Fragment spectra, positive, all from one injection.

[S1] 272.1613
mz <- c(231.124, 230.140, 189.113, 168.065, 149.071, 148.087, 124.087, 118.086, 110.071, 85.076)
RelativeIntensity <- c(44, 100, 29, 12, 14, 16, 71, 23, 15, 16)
Tentative composition C13H18N7+. This ion alone may not settle the call. Estimated probability 0.72. RT = 8.3 min.
Fragment ions: 230.140 C12H16N5+ loss of CH2N2; 189.113 C10H13N4+ loss of C3H5N3; 148.087 C8H10N3+; 124.087 C6H10N3+; 110.071 C5H8N3+; 85.076 C4H9N2+

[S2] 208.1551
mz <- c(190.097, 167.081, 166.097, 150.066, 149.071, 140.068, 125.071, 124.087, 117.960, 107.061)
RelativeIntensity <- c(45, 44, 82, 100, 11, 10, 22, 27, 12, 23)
Tentative composition C10H18N5+. This ion alone may not settle the call. Much of the strong signal is not assigned to this ion. RT = 8.3 min

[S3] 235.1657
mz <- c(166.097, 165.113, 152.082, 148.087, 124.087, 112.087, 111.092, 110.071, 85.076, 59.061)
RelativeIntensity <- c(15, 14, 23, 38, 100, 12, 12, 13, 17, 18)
Tentative composition C11H19N6+. This ion alone may not settle the call. Estimated probability 0.52. RT = 8.3 min.
Fragment ions: 165.113 C8H13N4+ loss of C3H6N2; 148.087 C8H10N3+ loss of C3H9N3; 124.087 C6H10N3+; 112.087 C5H10N3+; 111.092 C6H11N2+; 110.071 C5H8N3+; 85.076 C4H9N2+; 59.061 C2H7N2+

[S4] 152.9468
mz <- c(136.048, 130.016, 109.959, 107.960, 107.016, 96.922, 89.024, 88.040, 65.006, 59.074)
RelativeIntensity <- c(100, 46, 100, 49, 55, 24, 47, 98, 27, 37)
Unassigned. RT = 0.2 min

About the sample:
Sample origin: Homo sapiens
Acquired on: Q Exactive
Sample: material: blood plasma
Dataset: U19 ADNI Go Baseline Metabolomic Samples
